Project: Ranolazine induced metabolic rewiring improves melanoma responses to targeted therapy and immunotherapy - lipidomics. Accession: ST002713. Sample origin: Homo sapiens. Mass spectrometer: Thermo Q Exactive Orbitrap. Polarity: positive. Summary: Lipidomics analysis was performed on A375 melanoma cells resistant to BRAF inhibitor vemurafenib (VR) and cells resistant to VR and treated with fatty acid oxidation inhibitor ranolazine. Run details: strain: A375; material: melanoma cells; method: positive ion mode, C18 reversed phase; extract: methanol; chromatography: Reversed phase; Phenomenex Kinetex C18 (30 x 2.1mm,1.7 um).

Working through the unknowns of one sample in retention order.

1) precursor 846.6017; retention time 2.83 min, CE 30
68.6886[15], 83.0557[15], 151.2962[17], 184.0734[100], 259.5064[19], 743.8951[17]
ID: Ion formula probably C49H85NO8P+. Confidence 0.81.
Peak assignments: 184.0734 = C5H15NO4P+

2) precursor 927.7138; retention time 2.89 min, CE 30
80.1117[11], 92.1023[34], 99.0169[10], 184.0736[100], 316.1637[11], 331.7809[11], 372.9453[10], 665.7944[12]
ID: A weak lead: PC 44:4;O, C52H96NO9P, [M+NH4]+. Confidence 0.59.
Peak assignments: 316.1637 = C14H24N2O6+•; 184.0736 = C5H15NO4P+

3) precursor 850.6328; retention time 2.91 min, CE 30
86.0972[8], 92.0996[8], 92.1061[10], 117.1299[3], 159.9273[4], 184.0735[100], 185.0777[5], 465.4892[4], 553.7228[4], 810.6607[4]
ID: Ion formula C49H89NO8P+; adduct and structure open. A better scan would help confirm this. Confidence 0.96.
Peak assignments: 184.0735 = C5H15NO4P+; 86.0972 = C5H12N+

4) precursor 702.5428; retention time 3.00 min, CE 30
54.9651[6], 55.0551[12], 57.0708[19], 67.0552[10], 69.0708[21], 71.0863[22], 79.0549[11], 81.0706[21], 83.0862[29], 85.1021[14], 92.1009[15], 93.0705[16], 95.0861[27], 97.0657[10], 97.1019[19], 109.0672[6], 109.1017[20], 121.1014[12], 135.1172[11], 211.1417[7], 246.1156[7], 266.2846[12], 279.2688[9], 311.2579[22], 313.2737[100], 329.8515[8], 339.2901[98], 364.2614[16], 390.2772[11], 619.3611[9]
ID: Ion formula C39H77NO7P+; adduct and structure open. Class: Glycerophospholipids. Confidence 1.00.
Peak assignments: 390.2772 = C20H41NO4P+; 364.2614 = C18H39NO4P+; 339.2901 = C21H39O3+; 279.2688 = C19H35O+; 266.2846 = C18H36N+; 135.1172 = C10H15+; 121.1014 = C9H13+; 109.1017 = C8H13+; 97.1019 = C7H13+; 97.0657 = C6H9O+; 95.0861 = C7H11+; 93.0705 = C7H9+; 85.1021 = C6H13+; 83.0862 = C6H11+; 81.0706 = C6H9+; 79.0549 = C6H7+; 71.0863 = C5H11+; 69.0708 = C5H9+; 67.0552 = C5H7+; 57.0708 = C4H9+; 55.0551 = C4H7+

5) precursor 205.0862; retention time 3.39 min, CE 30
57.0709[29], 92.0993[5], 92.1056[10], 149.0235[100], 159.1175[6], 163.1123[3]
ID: Ion formula C12H13O3+; adduct and structure open. Confidence 0.96.
Structure candidates for C12H14O4 [M+H-H2O]+, most likely first: 30% Diethyl phthalate, CCOC(=O)c1ccccc1C(=O)OCC; 7% Monobutyl phthalate, CCCCOC(=O)c1ccccc1C(=O)O; 63% none of these
Peak assignments: 149.0235 = C8H5O3+ (loss of C4H8); 57.0709 = C4H9+ (loss of C8H4O3)

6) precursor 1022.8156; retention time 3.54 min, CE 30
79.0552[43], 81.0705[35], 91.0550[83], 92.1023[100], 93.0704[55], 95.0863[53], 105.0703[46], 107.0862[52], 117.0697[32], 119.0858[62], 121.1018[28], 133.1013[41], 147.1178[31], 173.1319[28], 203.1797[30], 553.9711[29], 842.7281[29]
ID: Ion formula C65H109NNaO6+; adduct and structure open. Another ion of the same compound would help confirm this. Confidence 0.93.
Peak assignments: 203.1797 = C15H23+; 147.1178 = C11H15+; 133.1013 = C10H13+; 121.1018 = C9H13+; 119.0858 = C9H11+; 117.0697 = C9H9+; 107.0862 = C8H11+; 105.0703 = C8H9+; 95.0863 = C7H11+; 93.0704 = C7H9+; 91.0550 = C7H7+; 81.0705 = C6H9+; 79.0552 = C6H7+

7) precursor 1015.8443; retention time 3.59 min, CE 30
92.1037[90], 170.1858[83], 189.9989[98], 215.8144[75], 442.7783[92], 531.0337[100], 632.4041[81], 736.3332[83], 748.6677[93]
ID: Ion formula C65H111N2O6+; adduct and structure open. Another ion of the same compound would help confirm this. Much of the strong signal is not assigned to this ion.

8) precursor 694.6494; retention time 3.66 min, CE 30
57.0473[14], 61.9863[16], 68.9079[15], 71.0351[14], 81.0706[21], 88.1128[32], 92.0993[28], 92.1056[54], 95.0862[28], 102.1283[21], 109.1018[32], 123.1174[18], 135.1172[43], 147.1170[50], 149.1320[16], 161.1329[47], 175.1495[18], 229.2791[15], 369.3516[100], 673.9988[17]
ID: Ion formula C47H84NO2+; adduct and structure open. Confidence 0.95.
Peak assignments: 175.1495 = C13H19+; 161.1329 = C12H17+; 147.1170 = C11H15+; 135.1172 = C10H15+; 123.1174 = C9H15+; 109.1018 = C8H13+; 95.0862 = C7H11+; 81.0706 = C6H9+

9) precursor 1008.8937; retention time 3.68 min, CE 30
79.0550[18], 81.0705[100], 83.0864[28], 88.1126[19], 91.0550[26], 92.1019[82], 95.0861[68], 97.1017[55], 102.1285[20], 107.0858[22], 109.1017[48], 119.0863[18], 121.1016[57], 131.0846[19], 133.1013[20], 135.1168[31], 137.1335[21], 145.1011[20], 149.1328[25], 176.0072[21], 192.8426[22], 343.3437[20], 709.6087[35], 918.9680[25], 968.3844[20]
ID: C65H118NO6+; most likely C65H114O6 as [M+NH4]+. No structure assigned. Class: Glycerolipids. Confidence 0.78.
Peak assignments: 149.1328 = C11H17+; 145.1011 = C11H13+; 137.1335 = C10H17+; 135.1168 = C10H15+; 133.1013 = C10H13+; 121.1016 = C9H13+; 119.0863 = C9H11+; 109.1017 = C8H13+; 107.0858 = C8H11+; 97.1017 = C7H13+; 95.0861 = C7H11+; 91.0550 = C7H7+; 83.0864 = C6H11+; 81.0705 = C6H9+; 79.0550 = C6H7+

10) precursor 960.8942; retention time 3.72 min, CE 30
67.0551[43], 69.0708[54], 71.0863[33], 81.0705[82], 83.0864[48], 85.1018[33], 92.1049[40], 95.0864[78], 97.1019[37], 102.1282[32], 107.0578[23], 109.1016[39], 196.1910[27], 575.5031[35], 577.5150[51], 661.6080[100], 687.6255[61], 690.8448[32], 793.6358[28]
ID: Ion formula C61H118NO6+; adduct and structure open. Class: Glycerolipids. Confidence 1.00.
Peak assignments: 109.1016 = C8H13+; 97.1019 = C7H13+; 95.0864 = C7H11+; 85.1018 = C6H13+; 83.0864 = C6H11+; 81.0705 = C6H9+; 71.0863 = C5H11+; 69.0708 = C5H9+; 67.0551 = C5H7+

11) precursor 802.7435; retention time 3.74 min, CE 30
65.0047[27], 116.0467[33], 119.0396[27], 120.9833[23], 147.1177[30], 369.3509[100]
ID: Ion formula probably C55H96NO2+.

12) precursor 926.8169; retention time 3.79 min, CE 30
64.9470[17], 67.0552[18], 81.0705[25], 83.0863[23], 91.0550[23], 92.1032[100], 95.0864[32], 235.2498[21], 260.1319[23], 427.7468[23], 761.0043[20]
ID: Ion formula C57H109NNaO6+; adduct and structure open. Another ion of the same compound would help confirm this. Much of the strong signal is not assigned to this ion.

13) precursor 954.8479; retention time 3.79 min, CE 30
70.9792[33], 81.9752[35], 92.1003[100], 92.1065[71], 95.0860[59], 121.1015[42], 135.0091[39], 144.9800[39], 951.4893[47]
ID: Ion formula probably C61H112NO6+. Much of the strong signal is not assigned to this ion.

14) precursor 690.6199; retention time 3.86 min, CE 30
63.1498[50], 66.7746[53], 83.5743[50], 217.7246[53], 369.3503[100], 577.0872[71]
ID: Ion formula C47H80NO2+; adduct and structure open. A better scan would help confirm this. Much of the strong signal is not assigned to this ion.

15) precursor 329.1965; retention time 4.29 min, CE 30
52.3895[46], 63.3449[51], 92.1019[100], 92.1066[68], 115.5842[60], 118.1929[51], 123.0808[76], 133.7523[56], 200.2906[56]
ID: Ion formula probably C17H29O6+. Another ion of the same compound would help confirm this. Much of the strong signal is not assigned to this ion. The spectrum may be mixed.

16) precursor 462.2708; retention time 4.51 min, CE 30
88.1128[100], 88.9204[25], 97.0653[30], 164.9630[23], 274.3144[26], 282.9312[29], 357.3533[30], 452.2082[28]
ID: Small ions: 97.0653 C6H9O+, 88.1128 C5H14N+. The spectrum may be mixed.

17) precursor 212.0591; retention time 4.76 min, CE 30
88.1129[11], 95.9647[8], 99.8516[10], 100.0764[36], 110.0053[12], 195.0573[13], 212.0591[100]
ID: Small ions: 100.0764 C5H10NO+, 88.1129 C5H14N+. The spectrum may be mixed.

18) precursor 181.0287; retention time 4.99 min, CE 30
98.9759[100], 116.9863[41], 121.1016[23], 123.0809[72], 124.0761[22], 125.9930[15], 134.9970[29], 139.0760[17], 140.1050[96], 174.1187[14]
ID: Reads as calcium adduct ion (CaC6H9N2O2+). Confidence 0.52. The spectrum may be mixed.
